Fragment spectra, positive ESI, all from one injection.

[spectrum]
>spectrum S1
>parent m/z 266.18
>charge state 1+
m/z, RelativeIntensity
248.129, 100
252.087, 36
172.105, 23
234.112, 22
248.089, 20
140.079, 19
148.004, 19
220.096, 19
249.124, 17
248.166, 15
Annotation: Unknown. tR 2.7 min.

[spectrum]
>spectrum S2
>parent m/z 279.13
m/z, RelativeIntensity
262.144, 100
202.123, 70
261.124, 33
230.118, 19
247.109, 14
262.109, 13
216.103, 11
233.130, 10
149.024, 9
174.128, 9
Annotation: Unassigned. tR 2.7 min.

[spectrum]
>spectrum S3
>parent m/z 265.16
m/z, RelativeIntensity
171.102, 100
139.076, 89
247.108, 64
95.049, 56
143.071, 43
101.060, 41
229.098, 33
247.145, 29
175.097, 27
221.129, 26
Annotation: By mass alone: 101.060 C5H9O2+, 95.049 C6H7O+. tR 2.7 min.

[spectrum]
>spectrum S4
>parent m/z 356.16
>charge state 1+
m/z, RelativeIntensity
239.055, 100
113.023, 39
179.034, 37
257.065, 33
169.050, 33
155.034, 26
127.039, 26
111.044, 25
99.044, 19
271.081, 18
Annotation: By mass alone: 169.050 C8H9O4+, 155.034 C7H7O4+, 127.039 C6H7O3+, 113.023 C5H5O3+, 111.044 C6H7O2+, 99.044 C5H7O2+. tR 2.7 min.

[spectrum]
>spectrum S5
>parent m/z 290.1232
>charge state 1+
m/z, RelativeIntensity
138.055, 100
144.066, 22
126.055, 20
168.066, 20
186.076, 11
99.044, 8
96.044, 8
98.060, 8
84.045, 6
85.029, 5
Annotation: By mass alone: 168.066 C8H10NO3+, 144.066 C6H10NO3+, 138.055 C7H8NO2+, 126.055 C6H8NO2+, 99.044 C5H7O2+, 98.060 C5H8NO+, 96.044 C5H6NO+, 84.045 C4H6NO+. tR 2.6 min.

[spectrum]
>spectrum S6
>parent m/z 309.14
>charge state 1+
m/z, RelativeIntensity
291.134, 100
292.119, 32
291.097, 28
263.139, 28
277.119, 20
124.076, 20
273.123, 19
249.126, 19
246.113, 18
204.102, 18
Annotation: Likely metal adduct ion. Estimated probability 0.69. tR 2.7 min.

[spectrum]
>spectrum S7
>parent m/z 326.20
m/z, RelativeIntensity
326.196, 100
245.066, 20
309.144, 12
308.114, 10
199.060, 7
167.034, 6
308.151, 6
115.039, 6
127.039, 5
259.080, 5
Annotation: By mass alone: 115.039 C5H7O3+. tR 2.8 min.

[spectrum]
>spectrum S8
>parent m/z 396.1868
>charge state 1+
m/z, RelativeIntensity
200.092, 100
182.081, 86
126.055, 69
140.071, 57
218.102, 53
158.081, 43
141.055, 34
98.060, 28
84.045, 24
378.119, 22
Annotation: By mass alone: 158.081 C7H12NO3+, 141.055 C7H9O3+, 140.071 C7H10NO2+, 126.055 C6H8NO2+, 98.060 C5H8NO+, 84.045 C4H6NO+. Possible markers: 84.045 (glutamate or glutamine fragment). tR 2.6 min.

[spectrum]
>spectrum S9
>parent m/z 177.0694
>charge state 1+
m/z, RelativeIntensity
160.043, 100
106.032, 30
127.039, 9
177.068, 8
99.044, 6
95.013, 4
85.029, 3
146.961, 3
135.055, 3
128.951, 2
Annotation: By mass alone: 99.044 C5H7O2+. tR 2.8 min.

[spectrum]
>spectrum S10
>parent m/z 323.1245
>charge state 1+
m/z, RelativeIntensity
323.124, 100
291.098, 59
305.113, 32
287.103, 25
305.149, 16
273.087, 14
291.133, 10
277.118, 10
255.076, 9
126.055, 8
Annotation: By mass alone: 126.055 C6H8NO2+. tR 2.7 min.

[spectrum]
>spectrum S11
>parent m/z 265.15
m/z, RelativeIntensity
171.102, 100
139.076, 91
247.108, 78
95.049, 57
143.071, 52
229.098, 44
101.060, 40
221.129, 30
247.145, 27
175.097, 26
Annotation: Not annotated. tR 2.7 min.

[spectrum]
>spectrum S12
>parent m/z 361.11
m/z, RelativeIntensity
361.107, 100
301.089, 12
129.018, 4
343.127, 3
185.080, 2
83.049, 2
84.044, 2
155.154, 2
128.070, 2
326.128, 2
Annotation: By mass alone: 129.018 C5H5O4+, 84.044 C4H6NO+, 83.049 C5H7O+. Possible markers: 84.044 (glutamate or glutamine fragment). tR 2.7 min.

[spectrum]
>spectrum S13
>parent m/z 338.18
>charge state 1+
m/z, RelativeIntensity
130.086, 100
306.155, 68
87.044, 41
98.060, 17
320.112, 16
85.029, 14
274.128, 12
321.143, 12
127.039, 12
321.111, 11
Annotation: By mass alone: 130.086 C6H12NO2+, 127.039 C6H7O3+, 98.060 C5H8NO+, 87.044 C4H7O2+, 85.029 C4H5O2+. tR 2.7 min.

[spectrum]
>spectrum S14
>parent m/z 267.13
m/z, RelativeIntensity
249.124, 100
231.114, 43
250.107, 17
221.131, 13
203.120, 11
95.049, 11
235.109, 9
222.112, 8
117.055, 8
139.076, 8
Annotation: By mass alone: 139.076 C8H11O2+, 117.055 C5H9O3+, 95.049 C6H7O+. tR 2.7 min.

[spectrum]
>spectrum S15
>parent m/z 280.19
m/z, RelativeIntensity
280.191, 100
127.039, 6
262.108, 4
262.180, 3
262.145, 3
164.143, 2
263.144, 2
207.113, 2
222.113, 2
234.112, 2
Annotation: By mass alone: 164.143 C11H18N+, 127.039 C6H7O3+. tR 2.7 min.

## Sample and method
Source given for the study: environmental samples
Instrument: Q Exactive
Study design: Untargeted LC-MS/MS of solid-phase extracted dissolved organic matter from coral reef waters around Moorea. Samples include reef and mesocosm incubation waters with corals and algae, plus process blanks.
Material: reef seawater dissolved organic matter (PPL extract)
Extract: solid-phase extraction (PPL)
Setting: coral reef, Moorea
Dataset: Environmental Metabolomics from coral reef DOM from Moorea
